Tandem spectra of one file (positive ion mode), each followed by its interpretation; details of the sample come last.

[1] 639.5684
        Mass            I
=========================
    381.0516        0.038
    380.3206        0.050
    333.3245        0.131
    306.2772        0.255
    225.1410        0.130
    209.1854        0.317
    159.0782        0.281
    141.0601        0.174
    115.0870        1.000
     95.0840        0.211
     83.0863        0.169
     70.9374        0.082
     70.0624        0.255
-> Ion formula probably C38H75N2O5+. Likely class: Carboxylic acids and derivatives. Estimated probability 0.73. RT 1863 s.
Fragment ions: m/z 83.0863 C6H11+; m/z 95.0840 C7H11+; m/z 115.0870 C5H11N2O+; m/z 306.2772 C20H36NO+; m/z 333.3245 C22H41N2+
Possible structures for C38H74N2O5 [M+H]+ (probability): 5-amino-2-(9-undecanoyloxydocosanoylamino)pentanoic acid, CCCCCCCCCCCCCC(CCCCCCCC(=O)NC(CCCN)C(=O)O)OC(=O)CCCCCCCCCC 0.05; 5-amino-2-(7-tricosanoyloxydecanoylamino)pentanoic acid, CCCCCCCCCCCCCCCCCCCCCCC(=O)OC(CCC)CCCCCC(=O)NC(CCCN)C(=O)O 0.05; 5-amino-2-(9-decanoyloxytricosanoylamino)pentanoic acid, CCCCCCCCCCCCCCC(CCCCCCCC(=O)NC(CCCN)C(=O)O)OC(=O)CCCCCCCCC 0.05; 5-amino-2-(7-icosanoyloxytridecanoylamino)pentanoic acid, CCCCCCCCCCCCCCCCCCCC(=O)OC(CCCCCC)CCCCCC(=O)NC(CCCN)C(=O)O 0.04; CCCCCCCCCCCCCCCCCCC(=O)OC(CCCCCC)CCCCCCC(=O)NC(CCCN)C(=O)O 0.04; something else 0.77

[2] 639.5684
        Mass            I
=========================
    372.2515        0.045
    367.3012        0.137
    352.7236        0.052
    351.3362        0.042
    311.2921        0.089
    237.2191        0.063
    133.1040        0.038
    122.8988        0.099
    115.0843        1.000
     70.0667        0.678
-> Ion formula probably C38H75N2O5+. RT 1900 s.

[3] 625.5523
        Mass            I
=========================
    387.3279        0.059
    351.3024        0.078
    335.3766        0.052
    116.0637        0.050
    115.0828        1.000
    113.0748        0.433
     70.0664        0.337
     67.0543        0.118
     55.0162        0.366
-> Ion formula C37H73N2O5+; adduct and structure open. A better scan would help confirm this. RT 1931 s.

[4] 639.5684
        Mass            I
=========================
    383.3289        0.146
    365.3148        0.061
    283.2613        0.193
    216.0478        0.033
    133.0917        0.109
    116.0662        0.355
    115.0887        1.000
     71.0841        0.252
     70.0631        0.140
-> Ion formula C38H75N2O5+; adduct and structure open. A better scan would help confirm this. Some main peaks are unassigned, so the spectrum may be mixed. RT 1948 s.

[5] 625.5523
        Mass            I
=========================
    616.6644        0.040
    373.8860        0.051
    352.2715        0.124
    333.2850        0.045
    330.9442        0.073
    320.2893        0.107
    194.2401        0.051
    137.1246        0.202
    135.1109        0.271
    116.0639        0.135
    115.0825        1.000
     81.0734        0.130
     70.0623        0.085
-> Ion formula C37H73N2O5+; adduct and structure open. A better scan would help confirm this. RT 1956 s.

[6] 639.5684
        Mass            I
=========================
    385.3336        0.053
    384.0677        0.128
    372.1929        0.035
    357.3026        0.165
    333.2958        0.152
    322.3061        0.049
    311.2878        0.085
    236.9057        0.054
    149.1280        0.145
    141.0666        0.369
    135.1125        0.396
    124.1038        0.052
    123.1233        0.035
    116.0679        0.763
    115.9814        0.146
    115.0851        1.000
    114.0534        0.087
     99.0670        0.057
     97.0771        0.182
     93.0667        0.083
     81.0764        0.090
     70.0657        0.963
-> Ion formula probably C38H75N2O5+. Likely class: Carboxylic acids and derivatives. Estimated probability 0.60. RT 2021 s.
Fragment ions: m/z 70.0657 C4H8N+; m/z 93.0667 C2H9N2O2+; m/z 97.0771 C5H9N2+; m/z 114.0534 C5H8NO2+; m/z 115.0851 C5H11N2O+; m/z 135.1125 C5H15N2O2+; m/z 141.0666 C6H9N2O2+; m/z 149.1280 C6H17N2O2+; m/z 322.3061 C21H40NO+; m/z 333.2958 C19H41O4+; m/z 357.3026 C21H41O4+; m/z 385.3336 C23H45O4+
Possible structures for C38H74N2O5 [M+H]+ (probability): 5-amino-2-(7-docosanoyloxyundecanoylamino)pentanoic acid, CCCCCCCCCCCCCCCCCCCCCC(=O)OC(CCCC)CCCCCC(=O)NC(CCCN)C(=O)O 0.05; 5-amino-2-(9-undecanoyloxydocosanoylamino)pentanoic acid, CCCCCCCCCCCCCC(CCCCCCCC(=O)NC(CCCN)C(=O)O)OC(=O)CCCCCCCCCC 0.04; 5-amino-2-(7-tricosanoyloxydecanoylamino)pentanoic acid, CCCCCCCCCCCCCCCCCCCCCCC(=O)OC(CCC)CCCCCC(=O)NC(CCCN)C(=O)O 0.04; 5-amino-2-(9-decanoyloxytricosanoylamino)pentanoic acid, CCCCCCCCCCCCCCC(CCCCCCCC(=O)NC(CCCN)C(=O)O)OC(=O)CCCCCCCCC 0.04; something else 0.83

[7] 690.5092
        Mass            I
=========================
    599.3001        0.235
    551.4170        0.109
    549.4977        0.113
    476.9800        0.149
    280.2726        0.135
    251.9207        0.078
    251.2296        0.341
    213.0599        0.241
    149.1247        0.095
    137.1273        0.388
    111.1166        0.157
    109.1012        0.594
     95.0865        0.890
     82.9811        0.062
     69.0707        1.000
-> Ion formula C37H73NO8P+; adduct and structure open. Likely class: Glycerophospholipids. Estimated probability 0.91. RT 2028 s.
Fragment ions: m/z 69.0707 C5H9+; m/z 95.0865 C7H11+; m/z 109.1012 C8H13+; m/z 111.1166 C8H15+; m/z 549.4977 C32H70O4P+

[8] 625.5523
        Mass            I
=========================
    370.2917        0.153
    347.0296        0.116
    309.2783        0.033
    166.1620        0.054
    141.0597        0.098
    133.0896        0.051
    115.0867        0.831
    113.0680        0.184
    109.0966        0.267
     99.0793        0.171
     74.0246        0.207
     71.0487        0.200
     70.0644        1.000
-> C37H73N2O5+; most likely C37H72N2O5 as [M+H]+. No structure assigned. Likely class: Carboxylic acids and derivatives. Estimated probability 0.81. RT 2033 s.
Fragment ions: m/z 70.0644 C4H8N+; m/z 71.0487 C4H7O+; m/z 74.0246 C2H4NO2+; m/z 99.0793 C6H11O+; m/z 115.0867 C5H11N2O+; m/z 370.2917 C21H40NO4+
Possible structures for C37H72N2O5 [M+H]+ (probability): 5-amino-2-(9-dodecanoyloxyicosanoylamino)pentanoic acid, CCCCCCCCCCCC(=O)OC(CCCCCCCCCCC)CCCCCCCC(=O)NC(CCCN)C(=O)O 0.17; 5-amino-2-(9-tridecanoyloxynonadecanoylamino)pentanoic acid, CCCCCCCCCCCCC(=O)OC(CCCCCCCCCC)CCCCCCCC(=O)NC(CCCN)C(=O)O 0.08; 5-amino-2-(9-decanoyloxydocosanoylamino)pentanoic acid, CCCCCCCCCCCCCC(CCCCCCCC(=O)NC(CCCN)C(=O)O)OC(=O)CCCCCCCCC 0.07; 5-amino-2-(7-docosanoyloxydecanoylamino)pentanoic acid, CCCCCCCCCCCCCCCCCCCCCC(=O)OC(CCC)CCCCCC(=O)NC(CCCN)C(=O)O 0.06; 5-amino-2-(9-undecanoyloxyhenicosanoylamino)pentanoic acid, CCCCCCCCCCCCC(CCCCCCCC(=O)NC(CCCN)C(=O)O)OC(=O)CCCCCCCCCC 0.06; something else 0.56

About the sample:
Source: Streptomyces sp.
Mass spectrometer: 6530A Q-TOF LC/MS
Study design: Extracts of environmental Streptomyces and Nocardia actinobacterial isolates from Mexico were profiled by LC-MS/MS for natural products discovery. The design is a survey of isolates without treatment groups.
Preparation in this study: Bacterial extracts at 300 ng/uL, 2 uL injection, reverse phase C18 LC, positive electrospray ionization on an Agilent 6530A Q-TOF.
Latitude and longitude as deposited: 18.06 N, 89.48 W
Title: Mexican Actinobacterial Isolates
